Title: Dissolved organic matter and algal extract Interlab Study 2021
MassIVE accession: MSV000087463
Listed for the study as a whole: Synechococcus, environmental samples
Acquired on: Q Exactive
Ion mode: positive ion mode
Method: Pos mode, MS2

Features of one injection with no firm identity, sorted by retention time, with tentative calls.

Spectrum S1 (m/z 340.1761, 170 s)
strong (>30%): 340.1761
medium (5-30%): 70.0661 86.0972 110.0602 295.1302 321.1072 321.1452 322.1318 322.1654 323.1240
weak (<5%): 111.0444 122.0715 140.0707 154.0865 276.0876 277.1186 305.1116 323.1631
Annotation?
Reads as metal adduct ion. (p = 0.53)

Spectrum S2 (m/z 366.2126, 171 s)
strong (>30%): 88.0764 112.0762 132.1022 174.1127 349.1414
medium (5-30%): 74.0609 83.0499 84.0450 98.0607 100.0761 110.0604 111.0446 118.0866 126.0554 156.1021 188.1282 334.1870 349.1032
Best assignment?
Tentatively COC1C(C)OC(OC2C(C)OC(O)C(O)C2N(C)C)C(OC)C1O or a related isomer (C16H31NO8, [M+H]+). Class: Organooxygen compounds. (p = 0.50).
Peak assignments: 74.0609 = C3H8NO+; 83.0499 = C5H7O+; 84.0450 = C4H6NO+; 88.0764 = C4H10NO+; 98.0607 = C5H8NO+; 100.0761 = C5H10NO+; 110.0604 = C6H8NO+; 111.0446 = C6H7O2+; 112.0762 = C6H10NO+; 118.0866 = C5H12NO2+; 126.0554 = C6H8NO2+; 132.1022 = C6H14NO2+; 156.1021 = C8H14NO2+; 174.1127 = C8H16NO3+ (loss of C8H16O5); 188.1282 = C9H18NO3+ (loss of C7H14O5); 334.1870 = C15H28NO7+ (loss of CH4O)

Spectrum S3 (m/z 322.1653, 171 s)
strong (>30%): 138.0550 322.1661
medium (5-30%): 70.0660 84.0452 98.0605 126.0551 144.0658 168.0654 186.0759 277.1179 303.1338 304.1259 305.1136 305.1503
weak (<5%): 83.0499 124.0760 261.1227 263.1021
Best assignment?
Best ion formula, uncertain: C17H24NO5+. This spectrum alone may not be enough to confirm it. (p = 0.58).
Peak assignments: 70.0660 = C4H8N+; 83.0499 = C5H7O+; 84.0452 = C4H6NO+; 98.0605 = C5H8NO+; 124.0760 = C7H10NO+ (loss of C10H14O4); 126.0551 = C6H8NO2+ (loss of C11H16O3); 138.0550 = C7H8NO2+ (loss of C10H16O3); 144.0658 = C6H10NO3+ (loss of C11H14O2); 168.0654 = C8H10NO3+ (loss of C9H14O2); 186.0759 = C8H12NO4+ (loss of C9H12O); 322.1661 = C17H24NO5+ precursor

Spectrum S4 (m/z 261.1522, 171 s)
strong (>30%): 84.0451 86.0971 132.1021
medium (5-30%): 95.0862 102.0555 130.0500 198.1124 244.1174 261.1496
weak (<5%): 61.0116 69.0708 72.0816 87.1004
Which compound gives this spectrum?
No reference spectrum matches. No formula scored well. Fragments with one fitting formula: 132.1021 C6H14NO2+, 95.0862 C7H11+.

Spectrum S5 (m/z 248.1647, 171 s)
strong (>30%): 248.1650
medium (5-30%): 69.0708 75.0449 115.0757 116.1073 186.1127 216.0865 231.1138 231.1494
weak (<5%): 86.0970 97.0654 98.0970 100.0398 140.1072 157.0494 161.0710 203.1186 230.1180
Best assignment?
Best ion formula, uncertain: C15H22NO2+. (p = 0.64).
Peak assignments: 69.0708 = C5H9+ (loss of C10H13NO2); 75.0449 = C3H7O2+ (loss of C12H15N); 86.0970 = C5H12N+ (loss of C10H10O2); 97.0654 = C6H9O+ (loss of C9H13NO); 98.0970 = C6H12N+ (loss of C9H10O2); 100.0398 = C4H6NO2+ (loss of C11H16); 115.0757 = C6H11O2+ (loss of C9H11N); 116.1073 = C6H14NO+ (loss of C9H8O); 140.1072 = C8H14NO+ (loss of C7H8O); 248.1650 = C15H22NO2+ precursor

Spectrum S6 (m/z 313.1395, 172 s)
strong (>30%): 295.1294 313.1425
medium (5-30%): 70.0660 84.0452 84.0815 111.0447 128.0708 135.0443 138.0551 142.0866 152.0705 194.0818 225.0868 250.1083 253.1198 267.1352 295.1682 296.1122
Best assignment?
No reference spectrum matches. No formula scored well. Losses from the precursor: H2O to 295.1294, CH2O2 to 267.1352, C2H4O2 to 253.1198. Fragments with one fitting formula: 142.0866 C7H12NO2+, 138.0551 C7H8NO2+, 128.0708 C6H10NO2+, 111.0447 C6H7O2+, 84.0815 C5H10N+, 84.0452 C4H6NO+. Possible markers: 84.0815 (lysine or pipecolate immonium), 84.0452 (glutamate or glutamine fragment).

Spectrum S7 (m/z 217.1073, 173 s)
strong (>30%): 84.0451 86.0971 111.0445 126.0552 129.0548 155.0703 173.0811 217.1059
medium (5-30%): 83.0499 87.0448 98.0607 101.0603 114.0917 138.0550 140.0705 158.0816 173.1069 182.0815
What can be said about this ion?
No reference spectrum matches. No formula scored well. Fragments with one fitting formula: 158.0816 C7H12NO3+, 138.0550 C7H8NO2+, 129.0548 C6H9O3+, 114.0917 C6H12NO+, 111.0445 C6H7O2+, 101.0603 C5H9O2+, 98.0607 C5H8NO+, 87.0448 C4H7O2+, 86.0971 C5H12N+, 84.0451 C4H6NO+, 83.0499 C5H7O+. Possible markers: 86.0971 (leucine or isoleucine immonium), 84.0451 (glutamate or glutamine fragment).

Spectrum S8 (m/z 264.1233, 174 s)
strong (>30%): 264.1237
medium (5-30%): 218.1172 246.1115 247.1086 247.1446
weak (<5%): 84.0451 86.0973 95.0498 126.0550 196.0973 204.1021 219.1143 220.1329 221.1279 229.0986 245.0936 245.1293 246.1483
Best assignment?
Best ion formula, uncertain: C14H18NO4+.
